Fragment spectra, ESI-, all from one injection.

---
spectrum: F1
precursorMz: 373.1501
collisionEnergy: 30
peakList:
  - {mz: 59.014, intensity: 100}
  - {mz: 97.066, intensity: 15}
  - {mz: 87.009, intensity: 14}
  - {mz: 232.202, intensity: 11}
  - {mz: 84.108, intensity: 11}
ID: Ion formula probably C17H25O9-. The spectrum may be mixed. Retention time: 9.1 min.
Assigned peaks: 59.014 C2H3O2- | 87.009 C3H3O3- | 97.066 C6H9O-

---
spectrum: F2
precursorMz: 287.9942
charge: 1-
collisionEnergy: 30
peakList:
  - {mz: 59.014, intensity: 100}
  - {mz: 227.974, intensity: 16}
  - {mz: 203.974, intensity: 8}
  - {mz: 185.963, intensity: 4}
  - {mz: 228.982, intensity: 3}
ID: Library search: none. Candidate ion formulas, none certain: C6H11NO8PS- 0.23. Precursor loses C2H4O2 to 227.974. Retention time: 9.2 min.

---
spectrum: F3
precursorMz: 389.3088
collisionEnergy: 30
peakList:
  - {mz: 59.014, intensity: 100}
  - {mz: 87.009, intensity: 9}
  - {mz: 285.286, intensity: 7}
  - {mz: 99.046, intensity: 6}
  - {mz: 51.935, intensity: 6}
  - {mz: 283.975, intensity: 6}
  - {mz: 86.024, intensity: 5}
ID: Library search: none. Candidate ion formulas, none certain: C22H45O3S- 0.27. The spectrum may be mixed. Retention time: 9.2 min.

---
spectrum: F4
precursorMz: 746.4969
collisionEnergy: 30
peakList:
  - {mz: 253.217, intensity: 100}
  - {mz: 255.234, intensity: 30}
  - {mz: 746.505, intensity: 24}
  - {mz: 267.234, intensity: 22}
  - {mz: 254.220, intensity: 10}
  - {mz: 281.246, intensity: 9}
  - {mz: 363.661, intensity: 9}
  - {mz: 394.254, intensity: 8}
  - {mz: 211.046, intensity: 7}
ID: Tentatively the lipid PS 33:1 (C39H74NO10P, [M-H]-). Retention time: 9.2 min.
Assigned peaks: 253.217 C16H29O2- | 255.234 C16H31O2- | 394.254 C29H32N- | 746.505 C39H73NO10P- (precursor)

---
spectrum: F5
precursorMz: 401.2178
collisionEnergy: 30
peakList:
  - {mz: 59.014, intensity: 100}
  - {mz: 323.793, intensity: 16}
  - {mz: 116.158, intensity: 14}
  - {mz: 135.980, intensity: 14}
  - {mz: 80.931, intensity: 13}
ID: Ion formula probably C20H33O8-. The spectrum may be mixed. Retention time: 9.2 min.
Assigned peaks: 59.014 C2H3O2-

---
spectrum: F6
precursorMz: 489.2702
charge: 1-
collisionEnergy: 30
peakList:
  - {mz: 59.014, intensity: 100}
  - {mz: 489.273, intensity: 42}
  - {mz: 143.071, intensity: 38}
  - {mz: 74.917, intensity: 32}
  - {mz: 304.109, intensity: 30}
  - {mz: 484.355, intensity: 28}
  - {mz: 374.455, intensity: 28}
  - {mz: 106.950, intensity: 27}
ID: Ion formula probably C24H41O10-. This scan alone may not settle the call. The spectrum may be mixed. Retention time: 9.2 min.

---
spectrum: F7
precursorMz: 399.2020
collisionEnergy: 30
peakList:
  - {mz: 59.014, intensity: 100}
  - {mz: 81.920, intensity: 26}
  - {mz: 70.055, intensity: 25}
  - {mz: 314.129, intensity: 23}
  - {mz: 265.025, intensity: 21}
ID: Ion formula probably C20H31O8-. The spectrum may be mixed. Retention time: 9.2 min.
Assigned peaks: 59.014 C2H3O2-

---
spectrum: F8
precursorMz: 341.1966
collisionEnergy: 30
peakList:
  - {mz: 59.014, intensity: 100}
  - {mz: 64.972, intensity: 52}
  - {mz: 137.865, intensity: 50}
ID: Composition C18H29O6-; not identified further. The spectrum may be mixed. Retention time: 9.2 min.

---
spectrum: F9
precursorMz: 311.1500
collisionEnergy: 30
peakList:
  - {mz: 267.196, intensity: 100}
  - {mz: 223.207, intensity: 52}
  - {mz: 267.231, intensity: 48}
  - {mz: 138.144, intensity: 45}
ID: Ion formula probably C16H23O6-. Another ion of the same compound would help confirm this. The spectrum may be mixed. Retention time: 9.2 min.

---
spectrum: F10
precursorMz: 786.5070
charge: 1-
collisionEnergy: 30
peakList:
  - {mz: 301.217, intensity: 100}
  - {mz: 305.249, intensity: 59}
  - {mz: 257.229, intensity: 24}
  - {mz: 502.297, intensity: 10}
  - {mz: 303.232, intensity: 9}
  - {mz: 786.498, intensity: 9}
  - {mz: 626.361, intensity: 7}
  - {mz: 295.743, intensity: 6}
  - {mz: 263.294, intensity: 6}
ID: Tentatively the lipid PE 40:8 (C45H74NO8P, [M-H]-). Retention time: 9.2 min.
Assigned peaks: 301.217 C20H29O2- | 305.249 C20H33O2- | 626.361 C36H53NO6P-

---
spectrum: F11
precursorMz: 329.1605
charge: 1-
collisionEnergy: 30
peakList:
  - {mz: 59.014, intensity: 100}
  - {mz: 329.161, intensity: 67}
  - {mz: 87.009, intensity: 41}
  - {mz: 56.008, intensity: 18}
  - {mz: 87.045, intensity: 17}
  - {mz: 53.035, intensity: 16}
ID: Ion formula probably C16H25O7-. Retention time: 9.2 min.
Assigned peaks: 59.014 C2H3O2- | 87.009 C3H3O3- | 87.045 C4H7O2- | 329.161 C16H25O7- (precursor)

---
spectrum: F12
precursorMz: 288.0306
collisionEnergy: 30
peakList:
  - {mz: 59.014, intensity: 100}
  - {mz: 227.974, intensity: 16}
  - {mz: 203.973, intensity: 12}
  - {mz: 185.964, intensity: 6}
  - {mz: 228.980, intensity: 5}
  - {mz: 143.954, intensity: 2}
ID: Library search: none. Candidate ion formulas, none certain: C11H12Cl2N3O2- 0.64. If right, neutral C11H13Cl2N3O2, [M-H]-. Under C11H12Cl2N3O2-: main product ions: 227.974 C8H4Cl2N3O-, 203.973 C6H4Cl2N3O-, 185.964 C6H2Cl2N3-, 59.014 C2H3O2-. The spectrum may be mixed. Retention time: 9.2 min.

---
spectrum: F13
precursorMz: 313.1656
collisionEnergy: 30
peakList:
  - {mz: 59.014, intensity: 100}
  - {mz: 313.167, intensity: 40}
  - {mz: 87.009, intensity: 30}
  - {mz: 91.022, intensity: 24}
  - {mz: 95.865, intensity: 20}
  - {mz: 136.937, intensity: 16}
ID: Ion formula probably C16H25O6-. The spectrum may be mixed. Retention time: 9.2 min.
Assigned peaks: 59.014 C2H3O2- | 87.009 C3H3O3- | 313.167 C16H25O6- (precursor)

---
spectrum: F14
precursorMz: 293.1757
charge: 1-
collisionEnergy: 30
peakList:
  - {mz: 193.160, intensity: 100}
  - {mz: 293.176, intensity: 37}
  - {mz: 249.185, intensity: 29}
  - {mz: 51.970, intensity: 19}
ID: C17H25O4-; most likely C17H26O4 as [M-H]-. No structure assigned. Retention time: 9.2 min.
Assigned peaks: 193.160 C13H21O- | 293.176 C17H25O4- (precursor)

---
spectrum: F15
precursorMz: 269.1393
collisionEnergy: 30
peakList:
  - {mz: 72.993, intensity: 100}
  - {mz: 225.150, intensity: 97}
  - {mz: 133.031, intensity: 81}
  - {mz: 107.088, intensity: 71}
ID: Ion formula probably C14H21O5-. The spectrum may be mixed. Retention time: 9.2 min.
Assigned peaks: 72.993 C2HO3- | 225.150 C13H21O3-

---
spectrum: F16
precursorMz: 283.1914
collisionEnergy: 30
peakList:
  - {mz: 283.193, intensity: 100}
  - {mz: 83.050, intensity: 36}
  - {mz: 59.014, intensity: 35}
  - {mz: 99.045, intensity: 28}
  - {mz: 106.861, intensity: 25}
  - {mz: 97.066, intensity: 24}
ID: C16H27O4-; most likely C16H28O4 as [M-H]-. No structure assigned. The spectrum may be mixed. Retention time: 9.2 min.
Assigned peaks: 59.014 C2H3O2- | 83.050 C5H7O- | 97.066 C6H9O- | 99.045 C5H7O2- | 283.193 C16H27O4- (precursor)

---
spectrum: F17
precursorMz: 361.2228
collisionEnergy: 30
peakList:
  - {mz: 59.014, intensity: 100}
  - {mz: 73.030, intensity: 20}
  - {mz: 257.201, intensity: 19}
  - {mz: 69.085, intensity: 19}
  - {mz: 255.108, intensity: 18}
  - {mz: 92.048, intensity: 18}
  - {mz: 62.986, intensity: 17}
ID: Ion formula probably C18H33O7-. The spectrum may be mixed. Retention time: 9.2 min.
Assigned peaks: 59.014 C2H3O2- | 73.030 C3H5O2-

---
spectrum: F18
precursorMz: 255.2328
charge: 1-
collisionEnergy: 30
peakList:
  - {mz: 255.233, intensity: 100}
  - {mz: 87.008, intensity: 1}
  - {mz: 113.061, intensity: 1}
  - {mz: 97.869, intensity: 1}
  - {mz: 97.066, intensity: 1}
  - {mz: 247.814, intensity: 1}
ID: Composition C16H31O2-; not identified further. May be an in-source fragment. Retention time: 9.2 min.

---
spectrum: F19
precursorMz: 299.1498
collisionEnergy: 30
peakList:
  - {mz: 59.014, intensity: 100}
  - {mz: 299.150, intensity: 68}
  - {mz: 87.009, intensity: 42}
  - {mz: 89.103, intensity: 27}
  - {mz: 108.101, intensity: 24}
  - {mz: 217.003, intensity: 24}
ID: Ion formula probably C15H23O6-. The spectrum may be mixed. Retention time: 9.2 min.
Assigned peaks: 59.014 C2H3O2- | 87.009 C3H3O3- | 299.150 C15H23O6- (precursor)

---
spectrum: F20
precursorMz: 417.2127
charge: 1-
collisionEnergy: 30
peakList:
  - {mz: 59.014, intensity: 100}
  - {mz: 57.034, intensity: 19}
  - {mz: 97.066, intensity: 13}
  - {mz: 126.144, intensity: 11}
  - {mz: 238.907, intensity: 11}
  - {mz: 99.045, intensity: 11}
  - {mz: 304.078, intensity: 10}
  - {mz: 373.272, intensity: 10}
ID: Composition C20H33O9-; not identified further. This scan alone may not settle the call. The spectrum may be mixed. Retention time: 9.2 min.
Assigned peaks: 57.034 C3H5O- | 59.014 C2H3O2- | 97.066 C6H9O- | 99.045 C5H7O2-

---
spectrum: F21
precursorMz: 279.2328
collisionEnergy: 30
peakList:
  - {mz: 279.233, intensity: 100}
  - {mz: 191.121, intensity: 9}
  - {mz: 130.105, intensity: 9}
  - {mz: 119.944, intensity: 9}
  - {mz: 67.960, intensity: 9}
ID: Ion formula probably C18H31O2-. This scan alone may not settle the call. Retention time: 9.2 min.

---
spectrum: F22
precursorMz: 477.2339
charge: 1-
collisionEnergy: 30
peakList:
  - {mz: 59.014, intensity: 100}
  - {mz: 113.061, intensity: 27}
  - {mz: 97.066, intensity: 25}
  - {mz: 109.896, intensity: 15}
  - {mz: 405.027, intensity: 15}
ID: Ion formula probably C22H37O11-. The spectrum may be mixed. Retention time: 9.2 min.
Assigned peaks: 59.014 C2H3O2- | 97.066 C6H9O- | 113.061 C6H9O2-

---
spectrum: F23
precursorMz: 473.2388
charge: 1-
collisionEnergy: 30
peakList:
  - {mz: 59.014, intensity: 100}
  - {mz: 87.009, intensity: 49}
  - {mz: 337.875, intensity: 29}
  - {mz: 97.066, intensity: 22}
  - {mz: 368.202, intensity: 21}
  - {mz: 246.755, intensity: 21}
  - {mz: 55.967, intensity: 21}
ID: Ion formula probably C23H37O10-. This scan alone may not settle the call. The spectrum may be mixed. Retention time: 9.2 min.
Assigned peaks: 59.014 C2H3O2- | 87.009 C3H3O3- | 97.066 C6H9O-

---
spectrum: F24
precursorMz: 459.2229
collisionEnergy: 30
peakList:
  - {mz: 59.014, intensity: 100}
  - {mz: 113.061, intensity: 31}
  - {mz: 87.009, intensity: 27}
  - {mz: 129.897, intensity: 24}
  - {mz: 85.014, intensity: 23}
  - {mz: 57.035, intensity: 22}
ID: Ion formula probably C22H35O10-. Another ion of the same compound would help confirm this. The spectrum may be mixed. Retention time: 9.2 min.
Assigned peaks: 57.035 C3H5O- | 59.014 C2H3O2- | 87.009 C3H3O3- | 113.061 C6H9O2-

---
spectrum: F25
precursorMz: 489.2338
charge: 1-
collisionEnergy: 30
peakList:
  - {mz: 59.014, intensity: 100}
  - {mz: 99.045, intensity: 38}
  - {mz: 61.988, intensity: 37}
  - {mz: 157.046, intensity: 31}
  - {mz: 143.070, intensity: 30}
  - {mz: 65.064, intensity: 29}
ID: Ion formula probably C23H37O11-. This scan alone may not settle the call. The spectrum may be mixed. Retention time: 9.2 min.
Assigned peaks: 59.014 C2H3O2- | 99.045 C5H7O2-

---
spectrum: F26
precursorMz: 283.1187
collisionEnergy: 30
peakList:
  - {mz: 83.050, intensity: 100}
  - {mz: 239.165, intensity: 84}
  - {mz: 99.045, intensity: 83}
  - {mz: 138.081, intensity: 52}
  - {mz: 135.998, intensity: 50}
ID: Composition C14H19O6-; not identified further. This scan alone may not settle the call. The spectrum may be mixed. Retention time: 9.2 min.

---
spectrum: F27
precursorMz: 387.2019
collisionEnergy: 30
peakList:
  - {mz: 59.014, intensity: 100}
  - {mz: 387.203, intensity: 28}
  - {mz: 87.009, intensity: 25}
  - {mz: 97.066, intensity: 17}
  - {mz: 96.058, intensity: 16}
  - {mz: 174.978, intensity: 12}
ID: Ion formula probably C19H31O8-. The spectrum may be mixed. Retention time: 9.2 min.
Assigned peaks: 59.014 C2H3O2- | 87.009 C3H3O3- | 97.066 C6H9O- | 387.203 C19H31O8- (precursor)

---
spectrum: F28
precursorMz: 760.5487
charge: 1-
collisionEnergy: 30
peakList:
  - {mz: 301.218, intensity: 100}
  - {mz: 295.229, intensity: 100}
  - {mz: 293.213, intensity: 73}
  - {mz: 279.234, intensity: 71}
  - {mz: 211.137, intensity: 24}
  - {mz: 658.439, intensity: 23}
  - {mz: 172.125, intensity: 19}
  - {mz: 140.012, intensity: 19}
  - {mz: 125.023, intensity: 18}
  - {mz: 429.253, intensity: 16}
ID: Tentatively the lipid PE O-36:2;O2 (C41H80NO9P, [M-H]-). Retention time: 9.2 min.
Assigned peaks: 125.023 C6H5O3- | 140.012 C2H7NO4P- | 172.125 C13H16-• | 211.137 C15H17N-• | 293.213 C18H29O3- | 295.229 C18H31O3- | 301.218 C20H29O2-

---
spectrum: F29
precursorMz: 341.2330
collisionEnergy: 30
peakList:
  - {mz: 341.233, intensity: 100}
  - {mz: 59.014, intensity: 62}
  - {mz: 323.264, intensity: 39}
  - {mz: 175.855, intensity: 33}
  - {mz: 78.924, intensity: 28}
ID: Composition C19H33O5-; not identified further. The spectrum may be mixed. Retention time: 9.2 min.

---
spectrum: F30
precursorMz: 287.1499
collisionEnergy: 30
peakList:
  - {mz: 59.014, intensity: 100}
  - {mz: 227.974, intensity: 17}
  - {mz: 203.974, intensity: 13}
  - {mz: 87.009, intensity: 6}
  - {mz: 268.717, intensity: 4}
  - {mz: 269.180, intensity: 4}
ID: Ion formula probably C14H23O6-. The spectrum may be mixed. Retention time: 9.2 min.
Assigned peaks: 59.014 C2H3O2- | 87.009 C3H3O3-

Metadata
Organism: Caenorhabditis elegans
Acquired on: Thermo Orbitrap ID-X Tribrid
Preparation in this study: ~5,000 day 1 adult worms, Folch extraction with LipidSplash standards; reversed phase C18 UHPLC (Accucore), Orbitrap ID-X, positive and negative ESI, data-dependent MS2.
Medium: NGM plates with OP50, 51 mM NaCl
Time: day 1 adult
Genotype: wild type
Material: whole worms (day 1 adults)
Method: negative mode lipidomics, C18
Title: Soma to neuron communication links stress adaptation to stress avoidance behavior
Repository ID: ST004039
